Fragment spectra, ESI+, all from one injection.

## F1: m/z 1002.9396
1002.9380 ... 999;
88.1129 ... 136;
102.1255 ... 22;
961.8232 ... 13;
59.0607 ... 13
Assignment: Ion formula probably C64H124NO6+. Estimated probability 0.78. tR 11.2 min.

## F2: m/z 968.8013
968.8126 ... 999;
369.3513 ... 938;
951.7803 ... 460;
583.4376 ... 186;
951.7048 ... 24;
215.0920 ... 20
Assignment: Ion formula probably C64H106NO5+. Estimated probability 0.56. tR 11.2 min.
Peaks: 369.3513 = C27H45+; 583.4376 = C37H59O5+; 951.7803 = C64H103O5+ (loss of NH3); 968.8126 = C64H106NO5+ (precursor)

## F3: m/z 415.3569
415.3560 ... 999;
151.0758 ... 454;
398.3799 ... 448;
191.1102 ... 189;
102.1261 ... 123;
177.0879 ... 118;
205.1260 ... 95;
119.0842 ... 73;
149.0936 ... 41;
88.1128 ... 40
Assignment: Composition C28H47O2+; not identified further. This scan alone may not settle the call. tR 11.3 min.

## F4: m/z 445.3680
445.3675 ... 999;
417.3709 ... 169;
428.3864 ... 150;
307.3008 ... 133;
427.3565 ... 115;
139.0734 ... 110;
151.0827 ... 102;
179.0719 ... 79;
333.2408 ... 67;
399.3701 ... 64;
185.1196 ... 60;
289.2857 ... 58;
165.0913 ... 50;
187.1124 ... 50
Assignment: Composition C29H49O3+; not identified further. This scan alone may not settle the call. tR 11.3 min.

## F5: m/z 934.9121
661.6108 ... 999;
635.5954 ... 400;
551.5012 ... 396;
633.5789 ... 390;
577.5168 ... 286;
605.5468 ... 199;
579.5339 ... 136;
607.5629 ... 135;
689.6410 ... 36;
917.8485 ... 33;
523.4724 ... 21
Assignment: Ion formula probably C60H120NO5+. tR 11.3 min.

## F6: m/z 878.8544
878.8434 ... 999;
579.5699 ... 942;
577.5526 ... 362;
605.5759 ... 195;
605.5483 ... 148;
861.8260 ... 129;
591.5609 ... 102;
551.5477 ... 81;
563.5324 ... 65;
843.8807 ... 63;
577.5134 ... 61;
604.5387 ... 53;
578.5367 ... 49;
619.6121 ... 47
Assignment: Composition C56H112NO5+; not identified further. Class: Glycerolipids. This scan alone may not settle the call. Estimated probability 0.91. tR 11.3 min.
Peaks: 577.5526 = C38H73O3+; 579.5699 = C38H75O3+; 861.8260 = C56H109O5+ (loss of NH3)

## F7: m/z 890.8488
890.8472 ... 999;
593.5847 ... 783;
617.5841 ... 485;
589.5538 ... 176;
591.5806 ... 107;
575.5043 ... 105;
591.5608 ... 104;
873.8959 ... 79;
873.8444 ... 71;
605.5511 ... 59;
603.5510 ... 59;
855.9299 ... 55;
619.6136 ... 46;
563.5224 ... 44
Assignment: Ion formula probably C57H112NO5+. tR 11.3 min.
Peaks: 589.5538 = C39H73O3+; 593.5847 = C39H77O3+; 605.5511 = C39H73O4+; 617.5841 = C41H77O3+; 890.8472 = C57H112NO5+ (precursor)

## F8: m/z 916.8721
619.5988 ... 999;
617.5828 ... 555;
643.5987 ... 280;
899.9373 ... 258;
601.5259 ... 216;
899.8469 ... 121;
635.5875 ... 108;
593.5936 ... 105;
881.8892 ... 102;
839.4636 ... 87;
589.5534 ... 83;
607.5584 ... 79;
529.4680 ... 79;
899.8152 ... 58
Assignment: Ion formula probably C59H114NO5+. tR 11.3 min.
Peaks: 589.5534 = C39H73O3+; 617.5828 = C41H77O3+; 619.5988 = C41H79O3+; 643.5987 = C43H79O3+; 899.8469 = C59H111O5+ (loss of NH3)

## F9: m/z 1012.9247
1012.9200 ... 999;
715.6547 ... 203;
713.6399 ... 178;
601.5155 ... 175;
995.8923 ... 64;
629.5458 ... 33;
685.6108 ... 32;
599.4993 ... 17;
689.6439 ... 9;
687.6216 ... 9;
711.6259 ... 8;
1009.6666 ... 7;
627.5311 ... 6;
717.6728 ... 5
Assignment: Composition C65H122NO6+; not identified further. Class: Glycerolipids. Estimated probability 1.00. tR 11.4 min.
Peaks: 601.5155 = C39H69O4+; 685.6108 = C45H81O4+; 689.6439 = C45H85O4+; 713.6399 = C47H85O4+; 1012.9200 = C65H122NO6+ (precursor)

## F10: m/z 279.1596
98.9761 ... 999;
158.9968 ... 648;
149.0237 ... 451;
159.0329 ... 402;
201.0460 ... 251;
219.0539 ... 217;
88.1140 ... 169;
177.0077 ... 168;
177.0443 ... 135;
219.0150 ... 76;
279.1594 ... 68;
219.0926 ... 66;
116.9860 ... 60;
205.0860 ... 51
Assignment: Reads as calcium adduct ion (CaC10H27N2O4+). Estimated probability 0.73. tR 11.4 min.

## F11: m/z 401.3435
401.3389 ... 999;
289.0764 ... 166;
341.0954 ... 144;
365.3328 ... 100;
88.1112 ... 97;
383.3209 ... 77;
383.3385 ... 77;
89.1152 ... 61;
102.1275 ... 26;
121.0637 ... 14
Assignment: Ion formula probably C27H45O2+. This scan alone may not settle the call. tR 11.4 min.

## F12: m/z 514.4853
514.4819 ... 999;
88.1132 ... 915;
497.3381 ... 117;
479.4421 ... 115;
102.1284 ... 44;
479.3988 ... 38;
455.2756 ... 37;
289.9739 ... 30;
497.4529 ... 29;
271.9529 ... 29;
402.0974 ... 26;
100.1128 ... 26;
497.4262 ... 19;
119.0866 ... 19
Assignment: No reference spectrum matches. Formula candidates: C31H64NO4+ (score 0.27, explains 43%). Low-mass fragments fit 88.1132 C5H14N+. tR 11.5 min.

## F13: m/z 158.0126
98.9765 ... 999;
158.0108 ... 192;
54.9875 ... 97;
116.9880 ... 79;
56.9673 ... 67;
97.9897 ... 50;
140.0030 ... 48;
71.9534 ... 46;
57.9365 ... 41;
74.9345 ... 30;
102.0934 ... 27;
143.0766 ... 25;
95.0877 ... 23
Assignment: Likely inorganic or metal-containing ion. Estimated probability 0.80. tR 11.6 min.

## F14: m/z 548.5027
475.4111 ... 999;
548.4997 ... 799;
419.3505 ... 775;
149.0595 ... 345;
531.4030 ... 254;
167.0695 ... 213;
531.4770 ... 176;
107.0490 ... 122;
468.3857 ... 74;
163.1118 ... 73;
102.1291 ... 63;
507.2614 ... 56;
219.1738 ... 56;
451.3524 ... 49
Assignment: Composition C35H66NO3+; not identified further. Class: Fatty Acyls. This scan alone may not settle the call. Estimated probability 0.98. tR 11.6 min.
Peaks: 107.0490 = C7H7O+; 149.0595 = C9H9O2+; 163.1118 = C11H15O+; 167.0695 = C9H11O3+; 219.1738 = C15H23O+; 419.3505 = C27H47O3+; 531.4770 = C35H63O3+ (loss of NH3); 548.4997 = C35H66NO3+ (precursor)

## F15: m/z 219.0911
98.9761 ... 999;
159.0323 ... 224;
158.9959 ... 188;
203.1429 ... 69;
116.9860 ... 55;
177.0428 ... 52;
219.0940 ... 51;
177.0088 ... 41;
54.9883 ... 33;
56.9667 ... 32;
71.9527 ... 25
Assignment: Likely metal adduct ion. Estimated probability 0.71. tR 11.6 min.

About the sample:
This injection: run type: pooled QC; method: reversed phase LC-QTOF
Project: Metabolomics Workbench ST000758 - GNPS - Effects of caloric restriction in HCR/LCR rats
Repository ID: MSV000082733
